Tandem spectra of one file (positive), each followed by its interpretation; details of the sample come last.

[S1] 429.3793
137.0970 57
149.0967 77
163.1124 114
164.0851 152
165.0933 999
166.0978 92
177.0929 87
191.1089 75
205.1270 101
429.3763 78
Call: By mass alone: 163.1124 C11H15O+, 149.0967 C10H13O+, 137.0970 C9H13O+. Eluted at 601 s.

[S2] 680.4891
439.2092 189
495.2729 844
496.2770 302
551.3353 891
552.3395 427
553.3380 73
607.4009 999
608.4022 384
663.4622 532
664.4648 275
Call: Precursor loses NH3 to 663.4622. Ranked ion formulas (unconfirmed): C35H71NO9P+ 0.09. Eluted at 707 s.

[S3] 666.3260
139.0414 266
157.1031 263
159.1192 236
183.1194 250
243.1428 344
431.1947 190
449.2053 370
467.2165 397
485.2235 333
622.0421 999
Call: Not annotated. Eluted at 283 s.

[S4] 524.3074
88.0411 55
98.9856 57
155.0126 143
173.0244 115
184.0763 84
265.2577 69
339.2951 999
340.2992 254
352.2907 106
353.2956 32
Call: Best ion formula, uncertain: C24H46NO11+. The call may need more than this one scan. Eluted at 422 s.

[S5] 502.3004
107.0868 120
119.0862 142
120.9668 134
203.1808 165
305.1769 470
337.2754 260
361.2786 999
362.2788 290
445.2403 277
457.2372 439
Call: By mass alone: 119.0862 C9H11+. Eluted at 404 s.

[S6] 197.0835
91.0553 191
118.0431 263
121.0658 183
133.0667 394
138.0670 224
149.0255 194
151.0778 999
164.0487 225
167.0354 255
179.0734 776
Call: Precursor loses H2O to 179.0734, CH2O2 to 151.0778, CH2O2 + H2O to 133.0667. By mass alone: 121.0658 C8H9O+, 91.0553 C7H7+. Possible markers: 91.0553 (benzyl or tropylium). Eluted at 334 s.

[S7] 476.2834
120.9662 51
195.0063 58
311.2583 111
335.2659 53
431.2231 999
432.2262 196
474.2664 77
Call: Ranked ion formulas (unconfirmed): C21H43NNaO9+ 0.10. Eluted at 394 s.

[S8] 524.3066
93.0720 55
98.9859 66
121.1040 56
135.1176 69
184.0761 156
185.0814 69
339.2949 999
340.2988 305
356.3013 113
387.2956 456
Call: Best ion formula, uncertain: C24H46NO11+. The call may need more than this one scan. Eluted at 416 s.

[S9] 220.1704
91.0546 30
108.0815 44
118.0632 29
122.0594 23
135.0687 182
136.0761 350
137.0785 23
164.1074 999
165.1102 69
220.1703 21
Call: [M+H]+ of C14H21NO; best candidate, uncertain: 6-Ethoxy-2,3,4-trimethyl-1,2,3,4-tetrahydroquinoline, CCOc1ccc2c(c1)C(C)CC(C)(C)N2. Class: Quinolines and derivatives. Eluted at 251 s.
Candidates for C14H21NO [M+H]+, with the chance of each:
6-Ethoxy-2,3,4-trimethyl-1,2,3,4-tetrahydroquinoline, CCOc1ccc2c(c1)C(C)CC(C)(C)N2, p=0.57
8-ethoxy-2,2,4-trimethyl-3,4-dihydro-1H-quinoline, CCOc1cccc2c1NC(C)(C)CC2C, p=0.22
7-ethoxy-2,2,4-trimethyl-3,4-dihydro-1H-quinoline, CCOc1ccc2c(c1)NC(C)(C)CC2C, p=0.05
7-ethoxy-1,1,3-trimethyl-2,3-dihydroinden-4-amine, CCOc1ccc(N)c2c1C(C)(C)CC2C, p=0.04
none of these, p=0.12
Annotated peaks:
220.1703 C14H22NO+ (precursor)
164.1074 C10H14NO+ (C4H8 lost)
136.0761 C8H10NO+ (C6H12 lost)
135.0687 C8H9NO+•
108.0815 C7H10N+

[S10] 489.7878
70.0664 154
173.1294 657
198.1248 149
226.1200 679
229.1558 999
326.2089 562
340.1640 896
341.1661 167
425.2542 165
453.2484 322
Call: Unknown. Eluted at 252 s.

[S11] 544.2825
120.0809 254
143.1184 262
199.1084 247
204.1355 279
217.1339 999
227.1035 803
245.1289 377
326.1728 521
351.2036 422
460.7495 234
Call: By mass alone: 143.1184 C7H15N2O+, 120.0809 C8H10N+. Possible markers: 120.0809 (phenylalanine immonium). Eluted at 251 s.

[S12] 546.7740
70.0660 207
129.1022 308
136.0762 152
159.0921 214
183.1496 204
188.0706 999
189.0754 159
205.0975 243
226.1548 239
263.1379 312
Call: By mass alone: 159.0921 C10H11N2+, 136.0762 C8H10NO+, 70.0660 C4H8N+. Possible markers: 159.0921 (tryptophan immonium), 136.0762 (tyrosine immonium), 70.0660 (proline immonium). Eluted at 247 s.

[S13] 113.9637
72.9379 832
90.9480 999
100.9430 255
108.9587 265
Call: Likely iron adduct ion: FeC2H4NO+. Eluted at 799 s.

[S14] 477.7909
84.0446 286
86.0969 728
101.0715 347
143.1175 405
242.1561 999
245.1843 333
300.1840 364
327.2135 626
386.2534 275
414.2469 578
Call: By mass alone: 101.0715 C4H9N2O+, 86.0969 C5H12N+, 84.0446 C4H6NO+. Possible markers: 86.0969 (leucine or isoleucine immonium), 84.0446 (glutamate or glutamine fragment). Eluted at 225 s.

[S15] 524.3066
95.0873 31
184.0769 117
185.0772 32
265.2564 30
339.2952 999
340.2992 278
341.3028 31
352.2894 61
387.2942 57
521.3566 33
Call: Best ion formula, uncertain: C24H46NO11+. The call may need more than this one scan. Eluted at 415 s.

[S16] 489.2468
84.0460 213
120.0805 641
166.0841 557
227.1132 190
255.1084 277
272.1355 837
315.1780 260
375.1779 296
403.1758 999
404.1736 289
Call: By mass alone: 120.0805 C8H10N+. Possible markers: 120.0805 (phenylalanine immonium). Eluted at 234 s.

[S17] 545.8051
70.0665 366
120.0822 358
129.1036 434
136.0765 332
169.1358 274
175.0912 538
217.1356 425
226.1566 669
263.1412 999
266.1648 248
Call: By mass alone: 136.0765 C8H10NO+. Possible markers: 136.0765 (tyrosine immonium). Eluted at 255 s.

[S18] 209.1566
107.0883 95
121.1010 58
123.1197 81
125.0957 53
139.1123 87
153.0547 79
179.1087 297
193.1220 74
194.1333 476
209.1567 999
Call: Unknown. Eluted at 385 s.

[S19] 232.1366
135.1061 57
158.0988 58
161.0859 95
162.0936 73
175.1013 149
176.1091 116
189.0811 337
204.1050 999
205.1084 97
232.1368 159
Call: Precursor loses C2H4 to 204.1050. Ranked ion formulas (unconfirmed): C11H22NO2S+ 0.38. Eluted at 314 s.

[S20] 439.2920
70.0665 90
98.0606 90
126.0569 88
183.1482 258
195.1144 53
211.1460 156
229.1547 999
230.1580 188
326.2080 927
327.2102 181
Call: Likely formula C22H38N4O5 ([M+H]+, ion C22H39N4O5+). Class: Polypeptides. This scan alone may not settle the call. Eluted at 227 s.
Candidates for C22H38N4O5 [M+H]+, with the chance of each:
CC(C)CC(N)C(=O)N1CCCC1C(=O)N1CCCC1C(=O)NC(CC(C)C)C(=O)O, p=0.08
CCC(C)C(N)C(=O)N1CCCC1C(=O)N1CCCC1C(=O)NC(CC(C)C)C(=O)O (in silico), p=0.07
CCC(C)C(NC(=O)C1CCCN1C(=O)C1CCCN1C(=O)C(N)CC(C)C)C(=O)O (in silico), p=0.03
CCC(C)C(N)C(=O)N1CCCC1C(=O)N1CCCC1C(=O)NC(C(=O)O)C(C)CC (in silico), p=0.03
none of these, p=0.79
Annotated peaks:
326.2080 C16H28N3O4+
229.1547 C11H21N2O3+
98.0606 C5H8NO+

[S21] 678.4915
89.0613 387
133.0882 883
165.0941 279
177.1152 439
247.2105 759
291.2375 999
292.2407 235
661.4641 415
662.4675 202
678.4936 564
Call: Precursor loses NH3 to 661.4641. Eluted at 452 s.

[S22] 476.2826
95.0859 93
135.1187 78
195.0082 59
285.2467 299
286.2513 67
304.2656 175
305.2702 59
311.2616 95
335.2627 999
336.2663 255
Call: Precursor loses C2H8NO4P to 335.2627. By mass alone: 95.0859 C7H11+. Eluted at 387 s.

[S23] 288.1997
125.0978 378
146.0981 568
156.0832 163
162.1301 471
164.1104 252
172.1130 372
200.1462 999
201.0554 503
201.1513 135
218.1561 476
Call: Not annotated. Eluted at 380 s.

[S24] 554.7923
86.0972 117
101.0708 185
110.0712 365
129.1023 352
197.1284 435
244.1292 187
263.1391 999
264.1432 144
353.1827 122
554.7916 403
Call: By mass alone: 101.0708 C4H9N2O+, 86.0972 C5H12N+. Eluted at 241 s.

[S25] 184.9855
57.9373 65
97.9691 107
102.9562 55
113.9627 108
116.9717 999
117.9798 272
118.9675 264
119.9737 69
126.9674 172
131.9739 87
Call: Reads as inorganic or metal-containing ion. Eluted at 795 s.

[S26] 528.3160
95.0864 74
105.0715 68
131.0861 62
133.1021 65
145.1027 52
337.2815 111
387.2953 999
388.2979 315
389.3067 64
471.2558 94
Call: Precursor loses C2H8NO4P to 387.2953. By mass alone: 133.1021 C10H13+, 131.0861 C10H11+, 95.0864 C7H11+. Eluted at 412 s.

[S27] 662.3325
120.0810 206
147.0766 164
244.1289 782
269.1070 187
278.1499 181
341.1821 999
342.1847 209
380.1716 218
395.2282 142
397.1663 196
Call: By mass alone: 147.0766 C5H11N2O3+, 120.0810 C8H10N+. Possible markers: 120.0810 (phenylalanine immonium). Eluted at 240 s.

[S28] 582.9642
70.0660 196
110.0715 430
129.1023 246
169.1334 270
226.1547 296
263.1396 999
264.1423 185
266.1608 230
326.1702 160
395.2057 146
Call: By mass alone: 70.0660 C4H8N+. Possible markers: 70.0660 (proline immonium). Eluted at 249 s.

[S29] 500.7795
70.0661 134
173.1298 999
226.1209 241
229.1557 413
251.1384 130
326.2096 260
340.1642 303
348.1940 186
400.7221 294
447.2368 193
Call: By mass alone: 70.0661 C4H8N+. Eluted at 254 s.

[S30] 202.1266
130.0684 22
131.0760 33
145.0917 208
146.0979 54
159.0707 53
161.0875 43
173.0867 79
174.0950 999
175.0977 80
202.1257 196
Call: Precursor loses C2H4 to 174.0950. Ranked ion formulas (unconfirmed): C10H20NOS+ 0.53. Top candidate: [M+H]+ of C10H19NOS. Eluted at 279 s.

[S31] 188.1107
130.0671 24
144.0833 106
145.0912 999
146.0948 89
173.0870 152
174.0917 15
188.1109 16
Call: Ranked ion formulas (unconfirmed): C9H18NOS+ 0.65. Top candidate: [M+H]+ of C9H17NOS. Eluted at 280 s.

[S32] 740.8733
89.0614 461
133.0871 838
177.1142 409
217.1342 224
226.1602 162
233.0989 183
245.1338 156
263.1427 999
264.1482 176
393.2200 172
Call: By mass alone: 133.0871 C6H13O3+. Possible markers: 133.0871 (polyethylene glycol unit). Eluted at 271 s.

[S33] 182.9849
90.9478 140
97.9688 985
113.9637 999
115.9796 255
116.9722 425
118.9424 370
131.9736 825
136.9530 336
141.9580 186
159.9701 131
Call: Reads as inorganic or metal-containing ion. Eluted at 803 s.

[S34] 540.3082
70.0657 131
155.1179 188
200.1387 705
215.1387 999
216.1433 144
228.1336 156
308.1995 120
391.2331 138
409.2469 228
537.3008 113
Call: By mass alone: 70.0657 C4H8N+. Eluted at 243 s.

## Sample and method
Source given for the study: food metagenome
Mass spectrometer: maXis
Preparation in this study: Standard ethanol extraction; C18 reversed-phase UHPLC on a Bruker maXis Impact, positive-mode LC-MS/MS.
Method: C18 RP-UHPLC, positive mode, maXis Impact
Extract: ethanol
Material: Philadelphia cream cheese
Dataset: GFOP - Food - Plate10 complex condiments
